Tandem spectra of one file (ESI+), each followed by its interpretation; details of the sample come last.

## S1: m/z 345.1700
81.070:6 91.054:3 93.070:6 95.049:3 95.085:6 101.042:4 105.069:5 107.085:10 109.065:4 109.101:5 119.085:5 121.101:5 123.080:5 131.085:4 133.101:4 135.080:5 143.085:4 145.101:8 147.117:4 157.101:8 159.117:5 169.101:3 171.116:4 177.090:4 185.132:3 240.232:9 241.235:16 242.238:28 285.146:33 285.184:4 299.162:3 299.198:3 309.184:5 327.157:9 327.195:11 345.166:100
By mass alone: 171.116 C13H15+, 169.101 C13H13+, 157.101 C12H13+, 147.117 C11H15+, 143.085 C11H11+, 135.080 C9H11O+, 131.085 C10H11+, 123.080 C8H11O+, 119.085 C9H11+, 109.101 C8H13+, 109.065 C7H9O+, 107.085 C8H11+, 105.069 C8H9+, 95.085 C7H11+, 95.049 C6H7O+, 93.070 C7H9+, 91.054 C7H7+, 81.070 C6H9+. No confident formula. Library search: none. It comes off at 8.5 min.

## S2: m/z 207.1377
81.070:4[C6H9+] 85.028:6[C4H5O2+] 91.054:3[C7H7+] 93.070:11[C7H9+] 95.085:9[C7H11+] 105.070:10[C8H9+] 107.085:11[C8H11+] 109.065:5[C7H9O+] 109.101:9[C8H13+] 111.080:5[C7H11O+] 119.085:17[C9H11+] 121.101:7 123.080:13[C8H11O+] 123.117:8[C9H15+] 131.085:4[C10H11+] 133.101:10 137.060:5[C8H9O2+] 137.096:3[C9H13O+] 139.075:6[C8H11O2+] 145.101:3 147.080:6[C10H11O+] 147.117:22[C11H15+] 149.096:14[C10H13O+] 151.075:14[C9H11O2+] 151.112:19[C10H15O+] 161.096:7[C11H13O+] 161.132:8[C12H17+] 163.111:3[C11H15O+] 165.091:4[C10H13O2+] 165.127:11[C11H17O+] 171.116:8[C13H15+] 179.143:4[C12H19O+] 189.091:23 189.127:21[C13H17O+] 189.163:4 207.137:100[C13H19O2+ (precursor)]
The ion is C13H19O2+. It comes off at 8.4 min.

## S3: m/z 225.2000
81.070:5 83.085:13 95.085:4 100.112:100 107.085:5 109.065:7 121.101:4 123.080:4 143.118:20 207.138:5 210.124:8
No confident formula. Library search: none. It comes off at 8.4 min.

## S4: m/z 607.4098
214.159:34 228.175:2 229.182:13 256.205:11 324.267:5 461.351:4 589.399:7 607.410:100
Precursor loses H2O to 589.399, C6H10O4 to 461.351. No confident formula. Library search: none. It comes off at 8.6 min.

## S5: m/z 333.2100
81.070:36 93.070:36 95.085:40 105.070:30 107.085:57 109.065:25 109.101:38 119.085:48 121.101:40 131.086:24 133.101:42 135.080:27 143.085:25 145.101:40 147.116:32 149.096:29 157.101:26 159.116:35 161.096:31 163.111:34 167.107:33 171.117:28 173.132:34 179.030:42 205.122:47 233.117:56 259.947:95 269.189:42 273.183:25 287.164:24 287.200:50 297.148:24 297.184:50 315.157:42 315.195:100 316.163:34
By mass alone: 173.132 C13H17+, 171.117 C13H15+, 157.101 C12H13+, 147.116 C11H15+, 143.085 C11H11+, 131.086 C10H11+, 119.085 C9H11+, 109.101 C8H13+, 109.065 C7H9O+, 107.085 C8H11+, 105.070 C8H9+, 95.085 C7H11+, 93.070 C7H9+, 81.070 C6H9+. No confident formula. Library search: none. It comes off at 8.7 min.

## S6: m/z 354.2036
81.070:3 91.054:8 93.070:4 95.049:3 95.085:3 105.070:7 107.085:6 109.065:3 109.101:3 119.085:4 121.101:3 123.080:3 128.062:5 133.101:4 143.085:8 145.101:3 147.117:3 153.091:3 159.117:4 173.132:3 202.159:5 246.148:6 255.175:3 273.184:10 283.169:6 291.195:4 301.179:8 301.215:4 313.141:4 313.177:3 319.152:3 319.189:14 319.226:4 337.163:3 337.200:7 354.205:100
By mass alone: 173.132 C13H17+, 153.091 C9H13O2+, 147.117 C11H15+, 143.085 C11H11+, 123.080 C8H11O+, 119.085 C9H11+, 109.101 C8H13+, 109.065 C7H9O+, 107.085 C8H11+, 105.070 C8H9+, 95.085 C7H11+, 95.049 C6H7O+, 93.070 C7H9+, 91.054 C7H7+, 81.070 C6H9+. Possible markers: 91.054 (benzyl or tropylium). No confident formula. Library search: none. It comes off at 8.5 min.

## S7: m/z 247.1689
81.070:37[C6H9+] 83.049:26[C5H7O+] 93.070:24[C7H9+] 95.085:22[C7H11+] 105.070:47[C8H9+] 107.085:29[C8H11+] 109.065:59[C7H9O+] 109.101:15[C8H13+] 119.085:21[C9H11+] 124.087:15 131.085:33[C10H11+] 133.101:23 143.085:20[C11H11+] 145.101:36 147.117:24[C11H15+] 155.085:27 157.101:24[C12H13+] 159.081:15[C11H11O+] 159.117:45 169.101:64[C13H13+] 171.116:20[C13H15+] 173.096:16[C12H13O+] 173.132:16[C13H17+] 183.117:44[C14H15+] 185.132:16[C14H17+] 187.112:27[C13H15O+] 187.148:53[C14H19+] 199.148:18[C15H19+] 201.127:25[C14H17O+] 201.163:21[C15H21+] 205.158:50[C14H21O+] 211.111:79 211.147:36[C16H19+] 229.122:61 229.158:49[C16H21O+] 247.169:100[C16H23O2+ (precursor)]
The ion is C16H23O2+. It comes off at 8.5 min.

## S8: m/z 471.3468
79.054:31[C6H7+] 81.070:60[C6H9+] 87.044:40[C4H7O2+] 93.070:44[C7H9+] 95.049:34[C6H7O+] 95.085:76[C7H11+] 97.101:81[C7H13+] 105.070:45[C8H9+] 107.085:100[C8H11+] 109.065:32[C7H9O+] 109.101:78[C8H13+] 119.085:67[C9H11+] 121.101:61 123.080:35[C8H11O+] 125.096:36[C8H13O+] 133.101:37 135.117:35[C10H15+] 145.101:48 147.116:42[C11H15+] 151.075:36[C9H11O2+] 159.081:30[C11H11O+] 159.117:44 163.111:35[C11H15O+] 171.117:42[C13H15+] 173.096:33[C12H13O+] 175.111:34[C12H15O+] 175.148:32[C13H19+] 185.132:29[C14H17+] 187.111:29[C13H15O+] 201.127:36[C14H17O+] 313.215:35[C21H29O2+] 357.243:86[C23H33O3+] 369.242:29[C24H33O3+] 383.259:94 435.327:29 453.339:95
C30H47O4+; most likely C30H46O4 as [M+H]+. No structure assigned. It comes off at 8.5 min.

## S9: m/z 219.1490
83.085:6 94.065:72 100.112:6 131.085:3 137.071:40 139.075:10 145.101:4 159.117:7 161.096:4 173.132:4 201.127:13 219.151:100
By mass alone: 173.132 C13H17+, 137.071 C7H9N2O+, 100.112 C6H14N+, 94.065 C6H8N+, 83.085 C6H11+. Tentative formulas, best first: C13H19N2O+, score 0.42. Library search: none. It comes off at 8.3 min.

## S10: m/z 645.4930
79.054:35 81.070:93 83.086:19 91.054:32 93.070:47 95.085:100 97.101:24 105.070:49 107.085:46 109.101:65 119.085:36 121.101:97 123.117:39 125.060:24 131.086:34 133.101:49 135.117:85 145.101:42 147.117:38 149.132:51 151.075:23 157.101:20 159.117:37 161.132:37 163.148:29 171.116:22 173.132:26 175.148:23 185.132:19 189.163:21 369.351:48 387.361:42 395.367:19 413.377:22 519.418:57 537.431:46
By mass alone: 173.132 C13H17+, 171.116 C13H15+, 163.148 C12H19+, 161.132 C12H17+, 157.101 C12H13+, 151.075 C9H11O2+, 149.132 C11H17+, 147.117 C11H15+, 135.117 C10H15+, 131.086 C10H11+, 125.060 C7H9O2+, 123.117 C9H15+, 119.085 C9H11+, 109.101 C8H13+, 107.085 C8H11+, 105.070 C8H9+, 97.101 C7H13+, 95.085 C7H11+, 93.070 C7H9+, 91.054 C7H7+, 83.086 C6H11+, 81.070 C6H9+, 79.054 C6H7+. Possible markers: 91.054 (benzyl or tropylium). Tentative formulas, best first: C37H65N4O5+, score 0.09. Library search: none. It comes off at 8.6 min.

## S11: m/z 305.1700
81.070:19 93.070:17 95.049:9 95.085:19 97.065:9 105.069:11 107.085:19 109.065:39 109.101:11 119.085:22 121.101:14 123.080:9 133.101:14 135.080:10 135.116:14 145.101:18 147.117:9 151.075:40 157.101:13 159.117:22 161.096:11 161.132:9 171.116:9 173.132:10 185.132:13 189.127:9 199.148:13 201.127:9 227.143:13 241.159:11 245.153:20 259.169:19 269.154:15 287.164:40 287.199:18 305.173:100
By mass alone: 147.117 C11H15+, 135.116 C10H15+, 135.080 C9H11O+, 123.080 C8H11O+, 109.101 C8H13+, 109.065 C7H9O+, 107.085 C8H11+, 105.069 C8H9+, 97.065 C6H9O+, 95.085 C7H11+, 95.049 C6H7O+, 93.070 C7H9+, 81.070 C6H9+. No confident formula. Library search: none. It comes off at 8.3 min.

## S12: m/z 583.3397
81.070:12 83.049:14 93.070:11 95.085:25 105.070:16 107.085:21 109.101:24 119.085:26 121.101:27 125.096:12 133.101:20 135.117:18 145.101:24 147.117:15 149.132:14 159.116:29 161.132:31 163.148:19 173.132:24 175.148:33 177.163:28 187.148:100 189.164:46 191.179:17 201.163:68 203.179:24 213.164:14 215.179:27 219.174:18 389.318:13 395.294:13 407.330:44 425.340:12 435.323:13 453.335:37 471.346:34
By mass alone: 173.132 C13H17+, 163.148 C12H19+, 161.132 C12H17+, 149.132 C11H17+, 147.117 C11H15+, 135.117 C10H15+, 125.096 C8H13O+, 119.085 C9H11+, 109.101 C8H13+, 107.085 C8H11+, 105.070 C8H9+, 95.085 C7H11+, 93.070 C7H9+, 83.049 C5H7O+, 81.070 C6H9+. Tentative formulas, best first: C31H52O8P+, score 0.24; C38H47O5+, score 0.09. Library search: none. It comes off at 8.7 min.

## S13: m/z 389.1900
81.070:5[C6H9+] 85.065:4[C5H9O+] 93.070:5[C7H9+] 95.049:5[C6H7O+] 95.085:7[C7H11+] 105.070:5[C8H9+] 107.085:8[C8H11+] 109.065:5[C7H9O+] 109.101:7[C8H13+] 119.086:6[C9H11+] 121.065:5[C8H9O+] 121.101:7 123.081:5[C8H11O+] 123.117:4[C9H15+] 133.101:5 135.080:5[C9H11O+] 137.096:4[C9H13O+] 143.085:4[C11H11+] 145.101:8 147.116:5[C11H15+] 149.096:4[C10H13O+] 157.101:5[C12H13+] 159.117:5 161.096:5[C11H13O+] 163.111:4[C11H15O+] 171.117:4[C13H15+] 173.132:4[C13H17+] 175.111:4[C12H15O+] 185.132:4[C14H17+] 307.168:3 325.179:5 345.203:4[C19H30NaO4+] 353.211:4 371.182:13[C20H28NaO5+] 371.221:7 389.192:100[C20H30NaO6+ (precursor)]
Tentative composition C20H30NaO6+. It comes off at 8.3 min.

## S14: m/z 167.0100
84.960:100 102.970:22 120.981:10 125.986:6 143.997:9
Reads as calcium adduct ion (CaC3H8N2O2Na+). It comes off at 8.7 min.

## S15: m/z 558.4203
99.080:4[C6H11O+] 101.096:4[C6H13O+] 115.075:14[C6H11O2+] 117.091:100[C6H13O2+] 175.133:46[C9H19O3+] 233.174:16[C12H25O4+] 291.216:5[C15H31O5+] 447.345:4
[M+NH4]+ of C27H56O10; best candidate, uncertain: PPG (9), CC(O)COC(C)COC(C)COC(C)COC(C)COC(C)COC(C)COC(C)COC(C)CO. It comes off at 8.4 min.
Structure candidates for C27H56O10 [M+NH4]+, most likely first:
- PPG (9), CC(O)COC(C)COC(C)COC(C)COC(C)COC(C)COC(C)COC(C)COC(C)CO 67%
- none of these 33%

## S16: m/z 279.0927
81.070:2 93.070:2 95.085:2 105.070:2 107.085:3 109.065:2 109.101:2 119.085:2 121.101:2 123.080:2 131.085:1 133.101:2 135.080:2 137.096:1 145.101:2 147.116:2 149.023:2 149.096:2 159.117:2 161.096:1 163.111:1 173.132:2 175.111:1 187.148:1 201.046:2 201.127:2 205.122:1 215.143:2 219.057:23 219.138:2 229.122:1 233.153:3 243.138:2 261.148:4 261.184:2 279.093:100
Tentative composition C18H16OP+. It comes off at 8.4 min.
